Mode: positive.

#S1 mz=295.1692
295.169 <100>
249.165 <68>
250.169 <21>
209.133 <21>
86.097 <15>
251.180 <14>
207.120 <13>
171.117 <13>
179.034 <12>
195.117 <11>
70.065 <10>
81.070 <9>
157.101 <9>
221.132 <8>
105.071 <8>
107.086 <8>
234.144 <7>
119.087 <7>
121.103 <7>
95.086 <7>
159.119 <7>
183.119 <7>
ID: Losses from the precursor: CO2 to 251.180, CH2O2 to 249.165. By mass alone: 171.117 C13H15+, 157.101 C12H13+, 107.086 C8H11+, 105.071 C8H9+, 95.086 C7H11+, 86.097 C5H12N+, 81.070 C6H9+, 70.065 C4H8N+. Possible markers: 86.097 (leucine or isoleucine immonium). No formula scored well. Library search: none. Elutes at 174 s.

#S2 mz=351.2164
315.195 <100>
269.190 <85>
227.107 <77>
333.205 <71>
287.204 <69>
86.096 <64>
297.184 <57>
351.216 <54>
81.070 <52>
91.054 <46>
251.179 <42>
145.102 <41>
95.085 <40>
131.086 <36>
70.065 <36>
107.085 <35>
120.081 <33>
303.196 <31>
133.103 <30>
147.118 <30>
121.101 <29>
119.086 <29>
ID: Losses from the precursor: H2O to 333.205, 2 H2O to 315.195, 3 H2O to 297.184. By mass alone: 147.118 C11H15+, 145.102 C11H13+, 131.086 C10H11+, 121.101 C9H13+, 120.081 C8H10N+, 119.086 C9H11+, 107.085 C8H11+, 95.085 C7H11+, 91.054 C7H7+, 86.096 C5H12N+, 81.070 C6H9+, 70.065 C4H8N+. Possible markers: 120.081 (phenylalanine immonium), 91.054 (benzyl or tropylium), 86.096 (leucine or isoleucine immonium). No formula scored well. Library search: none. Elutes at 175 s.

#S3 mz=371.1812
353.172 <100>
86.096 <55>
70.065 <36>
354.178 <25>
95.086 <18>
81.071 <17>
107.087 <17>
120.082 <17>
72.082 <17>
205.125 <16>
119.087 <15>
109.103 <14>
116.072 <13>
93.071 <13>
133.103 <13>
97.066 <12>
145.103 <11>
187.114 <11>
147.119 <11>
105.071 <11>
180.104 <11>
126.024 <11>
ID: Losses from the precursor: H2O to 353.172. By mass alone: 120.082 C8H10N+, 116.072 C5H10NO2+, 109.103 C8H13+, 107.087 C8H11+, 97.066 C6H9O+, 95.086 C7H11+, 93.071 C7H9+, 86.096 C5H12N+, 81.071 C6H9+, 72.082 C4H10N+, 70.065 C4H8N+. Possible markers: 120.082 (phenylalanine immonium), 86.096 (leucine or isoleucine immonium), 70.065 (proline immonium). No formula scored well. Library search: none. Elutes at 175 s.

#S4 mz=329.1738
329.174 <100> C20H25O4+ precursor
313.179 <11>
209.133 <10> C16H17+ (loss of C4H8O4)
145.101 <9> C11H13+ (loss of C9H12O4)
267.174 <8> C19H23O+ (loss of CH2O3)
311.205 <8>
295.168 <7>
159.117 <7> C12H15+ (loss of C8H10O4)
314.150 <7>
265.163 <6>
283.173 <6>
223.148 <6> C17H19+ (loss of C3H6O4)
59.050 <5> C3H7O+
213.128 <5> C15H17O+ (loss of C5H8O3)
268.145 <5>
159.080 <5> C11H11O+ (loss of C9H14O3)
183.117 <5> C14H15+ (loss of C6H10O4)
157.101 <4> C12H13+ (loss of C8H12O4)
311.168 <4>
147.117 <4> C11H15+ (loss of C9H10O4)
131.086 <4> C10H11+ (loss of C10H14O4)
250.135 <4>
ID: Tentative composition C20H25O4+. A better scan would help confirm this. Elutes at 175 s.
Structure candidates for C20H24O4 [M+H]+, most likely first: Crocetin, CC(C=CC=C(C)C(=O)O)=CC=CC=C(C)C=CC=C(C)C(=O)O, p=0.19; not listed, p=0.81

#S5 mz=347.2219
329.216 <100>
311.199 <69> C21H27O2+ (loss of 2 H2O)
283.173 <61>
159.117 <51> C12H15+ (loss of C9H16O4)
329.178 <39>
313.179 <36> C20H25O3+ (loss of CH6O)
145.101 <33> C11H13+
203.107 <33> C13H15O2+ (loss of C8H16O2)
330.219 <29>
107.085 <26> C8H11+
265.199 <26>
81.070 <26> C6H9+
251.179 <24> C19H23+ (loss of C2H8O4)
147.117 <24> C11H15+
209.133 <22>
331.189 <22> C20H27O4+ (loss of CH4)
161.132 <21> C12H17+ (loss of C9H14O4)
225.128 <21>
312.203 <20>
105.070 <20> C8H9+
173.133 <20> C13H17+ (loss of C8H14O4)
171.117 <18> C13H15+ (loss of C8H16O4)
ID: C21H31O4+; most likely C21H30O4 as [M+H]+. No structure assigned. Elutes at 175 s.

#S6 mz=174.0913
174.091 <100> C11H12NO+ precursor
146.060 <43> C9H8NO+ (loss of C2H4)
147.064 <5>
157.101 <3>
119.087 <2> C9H11+ (loss of C2HNO)
86.097 <2>
150.016 <2>
131.087 <1>
ID: C11H12NO+; most likely C11H11NO as [M+H]+. No structure assigned. Elutes at 175 s.

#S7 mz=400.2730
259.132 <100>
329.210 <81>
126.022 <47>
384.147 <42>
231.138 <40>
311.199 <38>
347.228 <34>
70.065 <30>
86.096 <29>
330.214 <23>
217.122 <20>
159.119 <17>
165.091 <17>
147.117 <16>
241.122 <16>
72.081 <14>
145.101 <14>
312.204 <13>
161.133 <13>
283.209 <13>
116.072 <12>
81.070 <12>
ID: By mass alone: 161.133 C12H17+, 147.117 C11H15+, 145.101 C11H13+, 86.096 C5H12N+, 81.070 C6H9+, 72.081 C4H10N+, 70.065 C4H8N+. Possible markers: 86.096 (leucine or isoleucine immonium), 70.065 (proline immonium). No formula scored well. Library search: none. Elutes at 176 s.

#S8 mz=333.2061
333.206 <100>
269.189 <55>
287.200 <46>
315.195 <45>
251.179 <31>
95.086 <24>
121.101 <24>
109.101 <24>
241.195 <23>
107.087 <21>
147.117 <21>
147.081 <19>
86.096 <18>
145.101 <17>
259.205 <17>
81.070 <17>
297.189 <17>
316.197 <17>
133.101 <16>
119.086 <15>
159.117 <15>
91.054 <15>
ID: Losses from the precursor: H2O to 315.195, CH2O2 to 287.200, CH2O2 + H2O to 269.189, C2H2O3 to 259.205. By mass alone: 159.117 C12H15+, 147.117 C11H15+, 145.101 C11H13+, 133.101 C10H13+, 121.101 C9H13+, 119.086 C9H11+, 109.101 C8H13+, 107.087 C8H11+, 95.086 C7H11+, 91.054 C7H7+, 86.096 C5H12N+, 81.070 C6H9+. Possible markers: 91.054 (benzyl or tropylium), 86.096 (leucine or isoleucine immonium). No formula scored well. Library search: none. Elutes at 177 s.

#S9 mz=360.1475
193.123 <100> C12H17O2+ (loss of C4H9NO4S)
135.081 <80> C9H11O+
194.126 <16>
360.147 <14> C16H26NO6S+ precursor
177.128 <13> C12H17O+ (loss of C4H9NO5S)
126.022 <13> C2H8NO3S+
344.153 <12>
86.096 <10> C5H12N+
149.096 <10> C10H13O+
302.105 <8> C13H20NO5S+ (loss of C3H6O)
315.158 <8>
257.117 <7> C16H17O3+ (loss of H9NO3S)
136.084 <7>
343.154 <7>
219.138 <7> C14H19O2+ (loss of C2H7NO4S)
159.119 <6> C9H19S+
177.091 <6> C11H13O2+ (loss of C5H13NO4S)
191.146 <6> C10H23OS+ (loss of C6H3NO5)
191.106 <6> C12H15O2+ (loss of C4H11NO4S)
95.086 <6> C7H11+
245.116 <6> C15H17O3+ (loss of CH9NO3S)
70.065 <6> C4H8N+
ID: C16H26NO6S+; most likely C16H25NO6S as [M+H]+. No structure assigned. A better scan would help confirm this. Elutes at 177 s.
Structure candidates for C16H25NO6S [M+H]+, most likely first: COc1cc(CCCCCCC(=O)NCCS(=O)(=O)O)ccc1O (in silico), p=0.16; not listed, p=0.84

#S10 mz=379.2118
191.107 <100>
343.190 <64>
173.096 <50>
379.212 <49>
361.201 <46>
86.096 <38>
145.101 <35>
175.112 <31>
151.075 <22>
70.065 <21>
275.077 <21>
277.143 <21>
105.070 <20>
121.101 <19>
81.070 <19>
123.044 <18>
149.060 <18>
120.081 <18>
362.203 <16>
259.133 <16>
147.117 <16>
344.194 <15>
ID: Losses from the precursor: H2O to 361.201, 2 H2O to 343.190. By mass alone: 147.117 C11H15+, 145.101 C11H13+, 121.101 C9H13+, 120.081 C8H10N+, 105.070 C8H9+, 86.096 C5H12N+, 81.070 C6H9+, 70.065 C4H8N+. Possible markers: 120.081 (phenylalanine immonium), 86.096 (leucine or isoleucine immonium), 70.065 (proline immonium). Candidate ion formulas, none certain: C22H27N4O2+, score 0.36. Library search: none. Elutes at 178 s.

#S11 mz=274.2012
85.028 <100> C4H5O2+ (loss of C10H23NO2)
147.081 <79> C10H11O+ (loss of C4H17NO3)
274.201 <54> C14H28NO4+ precursor
229.159 <46>
107.049 <36> C7H7O+ (loss of C7H21NO3)
109.103 <26> C8H13+ (loss of C6H15NO4)
173.096 <23>
133.065 <23> C9H9O+ (loss of C5H19NO3)
159.083 <19>
95.085 <16> C7H11+ (loss of C7H17NO4)
121.065 <11> C8H9O+ (loss of C6H19NO3)
215.131 <10>
60.081 <10> C3H10N+
145.102 <9> C11H13+ (loss of C3H15NO4)
232.182 <8>
214.181 <8> C12H24NO2+ (loss of C2H4O2)
105.071 <7> C8H9+ (loss of C6H19NO4)
116.071 <7> C5H10NO2+ (loss of C9H18O2)
97.066 <6> C6H9O+ (loss of C8H19NO3)
211.084 <6>
113.097 <6> C7H13O+ (loss of C7H15NO3)
81.071 <6> C6H9+ (loss of C8H19NO4)
ID: Probably CAR 7:0, C14H27NO4, as [M+H]+. Elutes at 178 s.

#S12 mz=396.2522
396.250 <100> C20H34N3O5+ precursor
110.071 <37> C5H8N3+
86.097 <28> C5H12N+
350.243 <25> C19H32N3O3+ (loss of CH2O2)
72.081 <25> C4H10N+
156.077 <22> C6H10N3O2+
227.118 <20>
70.065 <20> C4H8N+
255.114 <17>
126.022 <11>
120.081 <10> C8H10N+
107.087 <8> C8H11+
81.071 <7> C6H9+
95.086 <7> C7H11+
145.103 <7>
297.188 <6>
95.061 <6> C5H7N2+
71.050 <6> C4H7O+
171.118 <3> C13H15+
351.253 <3>
109.102 <3> C8H13+
74.061 <3> C3H8NO+
ID: C20H34N3O5+; most likely C20H33N3O5 as [M+H]+. No structure assigned. A better scan would help confirm this. Elutes at 179 s.
Structure candidates for C20H33N3O5 [M+H]+, most likely first: O=C(O)CCCCCCCCCCCCC(=O)NC(Cc1cnc[nH]1)C(=O)O (in silico), p=0.11; not listed, p=0.89

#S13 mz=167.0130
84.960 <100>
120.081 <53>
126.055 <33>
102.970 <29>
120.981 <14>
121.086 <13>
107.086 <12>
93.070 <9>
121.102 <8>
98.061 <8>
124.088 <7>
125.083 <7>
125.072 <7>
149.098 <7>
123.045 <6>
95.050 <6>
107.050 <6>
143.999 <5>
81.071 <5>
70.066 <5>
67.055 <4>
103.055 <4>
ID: Likely calcium adduct ion: CaC5H7N2O2+. A better scan would help confirm this. Elutes at 179 s.

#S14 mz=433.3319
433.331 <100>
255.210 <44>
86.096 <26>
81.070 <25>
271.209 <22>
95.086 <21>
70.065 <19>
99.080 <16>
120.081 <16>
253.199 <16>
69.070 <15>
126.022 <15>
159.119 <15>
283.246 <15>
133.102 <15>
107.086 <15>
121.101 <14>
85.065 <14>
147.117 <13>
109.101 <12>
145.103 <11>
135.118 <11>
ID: By mass alone: 147.117 C11H15+, 135.118 C10H15+, 133.102 C10H13+, 121.101 C9H13+, 120.081 C8H10N+, 109.101 C8H13+, 107.086 C8H11+, 95.086 C7H11+, 86.096 C5H12N+, 81.070 C6H9+, 70.065 C4H8N+, 69.070 C5H9+. Possible markers: 120.081 (phenylalanine immonium), 86.096 (leucine or isoleucine immonium), 70.065 (proline immonium). No formula scored well. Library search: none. Elutes at 180 s.

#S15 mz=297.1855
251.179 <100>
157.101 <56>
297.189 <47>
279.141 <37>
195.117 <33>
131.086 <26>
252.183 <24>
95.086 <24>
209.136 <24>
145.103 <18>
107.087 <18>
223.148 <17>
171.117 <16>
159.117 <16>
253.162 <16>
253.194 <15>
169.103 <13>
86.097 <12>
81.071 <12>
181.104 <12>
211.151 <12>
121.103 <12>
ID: Losses from the precursor: CO2 to 253.194, CH2O2 to 251.179. By mass alone: 171.117 C13H15+, 159.117 C12H15+, 157.101 C12H13+, 131.086 C10H11+, 121.103 C9H13+, 107.087 C8H11+, 95.086 C7H11+, 86.097 C5H12N+, 81.071 C6H9+. No formula scored well. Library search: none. Elutes at 180 s.

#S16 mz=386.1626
165.091 <100> C10H13O2+
234.079 <14> C9H16NO4S+ (loss of C9H12O2)
166.094 <12>
261.148 <9> C16H21O3+ (loss of C2H7NO3S)
126.022 <8> C2H8NO3S+
316.190 <3>
386.162 <3> C18H28NO6S+ precursor
ID: [M+H]+ of C18H27NO6S; best candidate, uncertain: alpha-CEHC taurine, Cc1c(C)c2c(c(C)c1O)CCC(C)(CCC(=O)NCCS(=O)(=O)O)O2. Likely class: Benzopyrans. Elutes at 181 s.
Structure candidates for C18H27NO6S [M+H]+, most likely first: alpha-CEHC taurine, Cc1c(C)c2c(c(C)c1O)CCC(C)(CCC(=O)NCCS(=O)(=O)O)O2, p=0.68; not listed, p=0.32

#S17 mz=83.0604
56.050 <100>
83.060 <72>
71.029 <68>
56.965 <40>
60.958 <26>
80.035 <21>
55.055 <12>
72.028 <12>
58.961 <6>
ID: Ion formula C4H7N2+; adduct and structure open. A better scan would help confirm this. Elutes at 182 s.

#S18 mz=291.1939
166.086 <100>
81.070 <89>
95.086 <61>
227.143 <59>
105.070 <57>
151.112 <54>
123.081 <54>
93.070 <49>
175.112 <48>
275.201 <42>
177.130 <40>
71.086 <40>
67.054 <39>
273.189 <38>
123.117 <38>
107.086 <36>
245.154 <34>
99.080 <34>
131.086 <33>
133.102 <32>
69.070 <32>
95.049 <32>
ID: Losses from the precursor: C2H6O to 245.154. By mass alone: 133.102 C10H13+, 131.086 C10H11+, 123.117 C9H15+, 107.086 C8H11+, 105.070 C8H9+, 95.086 C7H11+, 93.070 C7H9+, 81.070 C6H9+, 71.086 C5H11+, 69.070 C5H9+, 67.054 C5H7+. No formula scored well. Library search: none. Elutes at 182 s.

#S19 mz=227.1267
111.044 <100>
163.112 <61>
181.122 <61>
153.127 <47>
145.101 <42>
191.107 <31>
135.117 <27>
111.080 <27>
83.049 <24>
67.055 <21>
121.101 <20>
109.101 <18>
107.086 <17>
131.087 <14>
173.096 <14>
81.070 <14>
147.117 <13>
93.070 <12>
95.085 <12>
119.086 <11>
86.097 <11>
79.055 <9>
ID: Losses from the precursor: 2 H2O to 191.107, CH2O2 to 181.122, CH2O2 + H2O to 163.112, C2H2O3 to 153.127. By mass alone: 147.117 C11H15+, 135.117 C10H15+, 121.101 C9H13+, 119.086 C9H11+, 109.101 C8H13+, 107.086 C8H11+, 95.085 C7H11+, 93.070 C7H9+, 86.097 C5H12N+, 81.070 C6H9+, 79.055 C6H7+, 67.055 C5H7+. No formula scored well. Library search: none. Elutes at 183 s.

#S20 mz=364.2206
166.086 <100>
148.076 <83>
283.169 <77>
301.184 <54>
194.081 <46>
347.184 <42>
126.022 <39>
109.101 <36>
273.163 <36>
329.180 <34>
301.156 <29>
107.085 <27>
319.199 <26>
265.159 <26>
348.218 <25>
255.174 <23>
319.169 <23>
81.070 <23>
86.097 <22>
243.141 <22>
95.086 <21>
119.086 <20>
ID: Likely calcium adduct ion: CaC16H38NO3S+. Elutes at 184 s.

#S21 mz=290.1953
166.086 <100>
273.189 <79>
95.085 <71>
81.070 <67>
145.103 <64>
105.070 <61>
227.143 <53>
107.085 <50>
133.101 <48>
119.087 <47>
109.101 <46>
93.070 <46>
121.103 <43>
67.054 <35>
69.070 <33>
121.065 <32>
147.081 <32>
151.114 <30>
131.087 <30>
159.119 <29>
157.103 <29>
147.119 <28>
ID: Tentative composition C14H28NO5+. A better scan would help confirm this. Much of the strong signal is not assigned to this ion. Elutes at 184 s.

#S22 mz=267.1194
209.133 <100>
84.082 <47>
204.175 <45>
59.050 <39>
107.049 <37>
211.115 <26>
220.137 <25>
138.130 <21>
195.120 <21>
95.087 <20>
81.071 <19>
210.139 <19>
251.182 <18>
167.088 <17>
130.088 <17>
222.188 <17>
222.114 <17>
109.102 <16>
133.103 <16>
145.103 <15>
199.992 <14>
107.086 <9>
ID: By mass alone: 109.102 C8H13+, 107.086 C8H11+, 95.087 C7H11+, 81.071 C6H9+, 59.050 C3H7O+. No formula scored well. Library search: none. Elutes at 184 s.

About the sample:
Organism or sample type: Mus musculus
Instrument: Q-Exactive
Preparation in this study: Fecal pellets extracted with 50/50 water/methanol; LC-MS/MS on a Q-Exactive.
Latitude and longitude as deposited: 32.84 N, 117.26 W
Setting: In chamber
Medium: high-fat diet
Dose: 8 weeks
Genotype: LDLR knockout
Material: feces
Extract: 50/50 water/methanol
Time: collection 14
Cage: 2
Treatment: intermittent hypoxia (IHH)
Study: Mouse Fecal Metabolites
